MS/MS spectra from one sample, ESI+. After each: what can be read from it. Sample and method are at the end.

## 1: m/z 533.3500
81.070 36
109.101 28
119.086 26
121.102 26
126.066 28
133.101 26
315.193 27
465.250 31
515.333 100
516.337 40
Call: Small ions: 133.101 C10H13+, 121.102 C9H13+, 119.086 C9H11+, 109.101 C8H13+, 81.070 C6H9+. Formula: undetermined. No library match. tR 4.3 min.

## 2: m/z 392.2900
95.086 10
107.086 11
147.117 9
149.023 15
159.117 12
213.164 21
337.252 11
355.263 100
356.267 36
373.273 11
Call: Small ions: 159.117 C12H15+, 147.117 C11H15+, 107.086 C8H11+, 95.086 C7H11+. Formula: undetermined. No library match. tR 4.3 min.

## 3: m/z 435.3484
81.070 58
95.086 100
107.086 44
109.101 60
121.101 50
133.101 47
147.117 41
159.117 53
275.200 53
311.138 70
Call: Ion formula probably C27H47O4+. Estimated probability 0.77. tR 4.1 min.
Peak formulas, by exact mass: 275.200 C18H27O2+; 159.117 C12H15+; 147.117 C11H15+; 133.101 C10H13+; 121.101 C9H13+; 109.101 C8H13+; 107.086 C8H11+; 95.086 C7H11+; 81.070 C6H9+

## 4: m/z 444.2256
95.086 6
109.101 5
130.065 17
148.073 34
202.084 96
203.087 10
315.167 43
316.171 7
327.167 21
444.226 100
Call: Ion formula probably C25H31N3NaO3+. A better scan would help confirm this. Estimated probability 0.84. tR 4.2 min.
Peak formulas, by exact mass: 444.226 precursor; 327.167 C17H24N2NaO3+; 315.167 C16H24N2NaO3+; 202.084 C10H13NNaO2+; 148.073 C7H11NNaO+; 130.065 C9H8N+; 109.101 C8H13+; 95.086 C7H11+

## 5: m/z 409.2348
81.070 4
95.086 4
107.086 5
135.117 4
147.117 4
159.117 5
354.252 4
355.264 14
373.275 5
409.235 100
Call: Ion formula probably C24H34NaO4+. Estimated probability 0.60. tR 4.1 min.
Peak formulas, by exact mass: 409.235 precursor; 159.117 C12H15+; 147.117 C11H15+; 135.117 C10H15+; 107.086 C8H11+; 95.086 C7H11+; 81.070 C6H9+

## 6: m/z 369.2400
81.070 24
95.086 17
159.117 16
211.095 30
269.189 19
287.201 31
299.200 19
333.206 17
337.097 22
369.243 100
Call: Ion formula probably C22H34NaO3+. Estimated probability 0.69. tR 4.1 min.
Peak formulas, by exact mass: 369.243 precursor; 287.201 C19H27O2+ (loss of C3H7NaO); 159.117 C12H15+; 95.086 C7H11+; 81.070 C6H9+

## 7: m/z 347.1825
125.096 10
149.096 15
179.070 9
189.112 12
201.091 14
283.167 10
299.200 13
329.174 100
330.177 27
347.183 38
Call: Ion formula probably C18H28NaO5+. This ion alone may not settle the call. Estimated probability 0.51. tR 4.2 min.
Peak formulas, by exact mass: 347.183 precursor; 329.174 C18H26NaO4+ (loss of H2O); 283.167 C17H24NaO2+ (loss of CH2O2 + H2O); 189.112 C9H17O4+; 179.070 C10H11O3+; 149.096 C10H13O+; 125.096 C8H13O+

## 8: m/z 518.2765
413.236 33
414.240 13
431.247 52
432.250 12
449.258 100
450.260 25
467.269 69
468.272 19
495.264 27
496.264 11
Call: Formula: undetermined. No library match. tR 4.3 min.

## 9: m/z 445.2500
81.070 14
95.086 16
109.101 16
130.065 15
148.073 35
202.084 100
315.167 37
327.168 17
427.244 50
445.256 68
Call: Small ions: 130.065 C9H8N+, 109.101 C8H13+, 95.086 C7H11+, 81.070 C6H9+. Formula: undetermined. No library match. tR 4.2 min.

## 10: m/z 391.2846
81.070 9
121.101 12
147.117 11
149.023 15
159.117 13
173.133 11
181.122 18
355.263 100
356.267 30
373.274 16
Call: [M+H-H2O]+ of C24H40O5; probably cholic acid, CC(CCC(=O)O)C1CCC2C3C(O)CC4CC(O)CCC4(C)C3CC(O)C12C or a near isomer. Class: Steroids and steroid derivatives. Estimated probability 0.74. tR 4.1 min.
Peak formulas, by exact mass: 373.274 C24H37O3+ (loss of H2O); 355.263 C24H35O2+ (loss of 2 H2O); 181.122 C11H17O2+; 173.133 C13H17+; 159.117 C12H15+; 149.023 C8H5O3+; 147.117 C11H15+; 121.101 C9H13+; 81.070 C6H9+
Possible structures (probability): 35% cholic acid, CC(CCC(=O)O)C1CCC2C3C(O)CC4CC(O)CCC4(C)C3CC(O)C12C as [M+H-H2O]+; 4% CC(CCC(=O)O)C1CCC2C3CCC4CC(O)CCC4(C)C34OC4CC12C as [M+H]+; 4% 3beta-Hydroxy-11-oxo-5beta-cholan-24-oic Acid, CC(CCC(=O)O)C1CCC2C3CCC4CC(O)CCC4(C)C3C(=O)CC12C as [M+H]+; 4% CC(CCC(=O)O)C1CCC2C3C(O)CC4CC(O)CCC4(C)C3C(O)CC12C as [M+H-H2O]+; 4% 3alpha,12alpha,15alpha-Trihydroxy-5beta-cholan-24-oic Acid, CC(CCC(=O)O)C1CC(O)C2C3CCC4CC(O)CCC4(C)C3CC(O)C12C as [M+H-H2O]+; 49% other

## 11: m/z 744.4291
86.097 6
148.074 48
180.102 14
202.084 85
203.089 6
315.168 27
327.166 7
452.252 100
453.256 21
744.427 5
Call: Small ions: 86.097 C5H12N+. Candidate ion formulas, none certain: C39H63NNaO11+ (97% of fragment height). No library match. tR 4.3 min.

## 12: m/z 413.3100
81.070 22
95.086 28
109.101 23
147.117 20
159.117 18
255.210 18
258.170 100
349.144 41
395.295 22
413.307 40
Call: Small ions: 159.117 C12H15+, 147.117 C11H15+, 109.101 C8H13+, 95.086 C7H11+, 81.070 C6H9+. Formula: undetermined. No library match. tR 4.2 min.

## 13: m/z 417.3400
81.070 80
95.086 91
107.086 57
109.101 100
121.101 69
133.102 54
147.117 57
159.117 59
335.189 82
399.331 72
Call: Precursor loses H2O to 399.331. Small ions: 159.117 C12H15+, 147.117 C11H15+, 133.102 C10H13+, 121.101 C9H13+, 109.101 C8H13+, 107.086 C8H11+, 95.086 C7H11+, 81.070 C6H9+. Formula: undetermined. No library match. tR 4.1 min.

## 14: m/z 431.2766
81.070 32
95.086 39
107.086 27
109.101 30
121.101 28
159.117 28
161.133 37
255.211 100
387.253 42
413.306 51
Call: Likely formula C24H40O5 ([M+Na]+, ion C24H40NaO5+). Class: Steroids and steroid derivatives. Estimated probability 0.82. tR 4.2 min.
Peak formulas, by exact mass: 255.211 C19H27+; 161.133 C12H17+; 159.117 C12H15+; 121.101 C9H13+; 109.101 C8H13+; 107.086 C8H11+; 95.086 C7H11+; 81.070 C6H9+
Possible structures for C24H40O5 [M+Na]+ (probability): 22% cholic acid, CC(CCC(=O)O)C1CCC2C3C(O)CC4CC(O)CCC4(C)C3CC(O)C12C; 5% CC(C(=O)OCCO)C1CCC2C3C(O)CC4CC(O)CCC4(C)C3CCC12C; 4% 3alpha,11beta,12beta-Trihydroxy-5beta-cholan-24-oic Acid, CC(CCC(=O)O)C1CCC2C3CCC4CC(O)CCC4(C)C3C(O)C(O)C12C; 4% 6a,12a-Dihydroxylithocholic acid, CC(CCC(=O)O)C1CCC2C3CC(O)C4CC(O)CCC4(C)C3CC(O)C12C; 3% 1,3,12-Trihydroxycholan-24-oic acid, CC(CCC(=O)O)C1CCC2C3CCC4CC(O)CC(O)C4(C)C3CC(O)C12C; 62% other

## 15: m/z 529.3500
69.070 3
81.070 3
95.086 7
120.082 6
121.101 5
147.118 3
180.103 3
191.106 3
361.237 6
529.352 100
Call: Small ions: 121.101 C9H13+, 120.082 C8H10N+, 95.086 C7H11+, 81.070 C6H9+, 69.070 C5H9+. Formula: undetermined. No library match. tR 4.1 min.

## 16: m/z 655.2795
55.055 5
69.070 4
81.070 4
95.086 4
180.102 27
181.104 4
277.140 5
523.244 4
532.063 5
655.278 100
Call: Small ions: 95.086 C7H11+, 81.070 C6H9+, 69.070 C5H9+, 55.055 C4H7+. Formula: undetermined. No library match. tR 4.2 min.

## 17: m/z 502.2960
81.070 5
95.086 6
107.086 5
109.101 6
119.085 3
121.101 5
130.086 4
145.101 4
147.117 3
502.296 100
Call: Likely formula C27H45NO4S ([M+Na]+, ion C27H45NNaO4S+). Class: Steroids and steroid derivatives. This ion alone may not settle the call. Estimated probability 0.86. tR 4.2 min.
Peak formulas, by exact mass: 502.296 precursor; 147.117 C11H15+; 145.101 C11H13+; 130.086 C6H12NO2+; 121.101 C9H13+; 119.085 C9H11+; 109.101 C8H13+; 107.086 C8H11+; 95.086 C7H11+; 81.070 C6H9+

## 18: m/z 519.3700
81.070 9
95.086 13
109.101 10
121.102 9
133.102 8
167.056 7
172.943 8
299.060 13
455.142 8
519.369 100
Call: Small ions: 133.102 C10H13+, 121.102 C9H13+, 109.101 C8H13+, 95.086 C7H11+, 81.070 C6H9+. Formula: undetermined. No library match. tR 4.1 min.

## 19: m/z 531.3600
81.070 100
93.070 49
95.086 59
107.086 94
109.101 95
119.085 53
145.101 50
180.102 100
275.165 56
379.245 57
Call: Small ions: 145.101 C11H13+, 119.085 C9H11+, 109.101 C8H13+, 107.086 C8H11+, 95.086 C7H11+, 93.070 C7H9+, 81.070 C6H9+. Candidate ion formulas, none certain: C34H47N2O3+ (95% of fragment height). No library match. tR 4.3 min.

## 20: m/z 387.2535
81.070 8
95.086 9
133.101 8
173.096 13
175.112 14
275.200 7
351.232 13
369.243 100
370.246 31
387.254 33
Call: Likely formula C24H34O4 ([M+H]+, ion C24H35O4+). Class: Steroids and steroid derivatives. Estimated probability 0.88. tR 4.1 min.
Peak formulas, by exact mass: 387.254 precursor; 369.243 C24H33O3+ (loss of H2O); 351.232 C24H31O2+ (loss of 2 H2O); 275.200 C18H27O2+; 175.112 C12H15O+; 173.096 C12H13O+; 133.101 C10H13+; 95.086 C7H11+; 81.070 C6H9+

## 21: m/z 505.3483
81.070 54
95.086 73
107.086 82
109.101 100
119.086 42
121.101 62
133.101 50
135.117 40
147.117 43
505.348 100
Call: Small ions: 147.117 C11H15+, 135.117 C10H15+, 133.101 C10H13+, 121.101 C9H13+, 119.086 C9H11+, 109.101 C8H13+, 107.086 C8H11+, 95.086 C7H11+, 81.070 C6H9+. Candidate ion formulas, none certain: C25H49N2O8+ (100% of fragment height). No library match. tR 4.2 min.

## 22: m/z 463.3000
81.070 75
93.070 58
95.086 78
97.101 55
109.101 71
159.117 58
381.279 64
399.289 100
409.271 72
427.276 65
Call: Candidate ion formulas, none certain: C26H43N2O3S+ (94% of fragment height). The first would be C26H42N2O3S as [M+H]+. If C26H43N2O3S+: fragment formulas: 427.276 C26H39N2OS+, 399.289 C26H39O3+, 381.279 C26H37O2+, 159.117 C12H15+, 109.101 C8H13+, 97.101 C7H13+, 95.086 C7H11+, 93.070 C7H9+, 81.070 C6H9+. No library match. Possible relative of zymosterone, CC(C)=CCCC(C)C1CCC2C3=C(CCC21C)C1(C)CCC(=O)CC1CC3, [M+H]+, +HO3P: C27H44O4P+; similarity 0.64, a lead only. tR 4.3 min.

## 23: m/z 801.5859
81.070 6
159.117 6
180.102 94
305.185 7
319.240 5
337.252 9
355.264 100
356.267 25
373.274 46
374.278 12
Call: Small ions: 159.117 C12H15+, 81.070 C6H9+. Formula: undetermined. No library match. tR 4.3 min.

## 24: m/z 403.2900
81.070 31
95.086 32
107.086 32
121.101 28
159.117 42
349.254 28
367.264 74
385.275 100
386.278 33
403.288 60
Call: Small ions: 159.117 C12H15+, 121.101 C9H13+, 107.086 C8H11+, 95.086 C7H11+, 81.070 C6H9+. Formula: undetermined. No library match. tR 4.1 min.

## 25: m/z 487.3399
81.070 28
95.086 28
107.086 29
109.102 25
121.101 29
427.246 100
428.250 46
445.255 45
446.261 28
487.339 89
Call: Composition C30H47O5+; not identified further. Estimated probability 0.93. tR 4.2 min.
Peak formulas, by exact mass: 487.339 precursor; 121.101 C9H13+; 109.102 C8H13+; 107.086 C8H11+; 95.086 C7H11+; 81.070 C6H9+

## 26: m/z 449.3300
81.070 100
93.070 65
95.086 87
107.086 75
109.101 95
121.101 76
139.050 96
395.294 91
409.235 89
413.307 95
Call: Small ions: 139.050 C6H7N2O2+, 121.101 C9H13+, 109.101 C8H13+, 107.086 C8H11+, 95.086 C7H11+, 93.070 C7H9+, 81.070 C6H9+. Candidate ion formulas, none certain: C26H46N2O2P+ (94% of fragment height). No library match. tR 4.1 min.

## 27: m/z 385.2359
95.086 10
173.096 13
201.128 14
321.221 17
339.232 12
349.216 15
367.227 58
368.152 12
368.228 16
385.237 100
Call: Ion formula probably C24H33O4+. Estimated probability 0.55. tR 4.3 min.
Peak formulas, by exact mass: 385.237 precursor; 367.227 C24H31O3+ (loss of H2O); 349.216 C24H29O2+ (loss of 2 H2O); 339.232 C23H31O2+ (loss of CH2O2); 321.221 C23H29O+ (loss of CH2O2 + H2O); 201.128 C14H17O+; 173.096 C12H13O+; 95.086 C7H11+

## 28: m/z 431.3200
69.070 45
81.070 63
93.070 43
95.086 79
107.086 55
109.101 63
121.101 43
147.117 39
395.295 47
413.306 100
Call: Small ions: 147.117 C11H15+, 121.101 C9H13+, 109.101 C8H13+, 107.086 C8H11+, 95.086 C7H11+, 93.070 C7H9+, 81.070 C6H9+, 69.070 C5H9+. Candidate ion formulas, none certain: C24H47O4S+ (86% of fragment height). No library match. tR 4.3 min.

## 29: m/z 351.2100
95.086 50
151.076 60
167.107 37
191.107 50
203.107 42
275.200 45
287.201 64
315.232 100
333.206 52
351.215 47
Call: Small ions: 95.086 C7H11+. Formula: undetermined. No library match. tR 4.3 min.

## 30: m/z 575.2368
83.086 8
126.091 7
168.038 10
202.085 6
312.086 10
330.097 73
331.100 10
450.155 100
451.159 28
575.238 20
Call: Small ions: 83.086 C6H11+. Formula: undetermined. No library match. tR 4.3 min.

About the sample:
Species: Rattus norvegicus
MS platform: Q Exactive
Material: feces
Study: ONR RatStudy
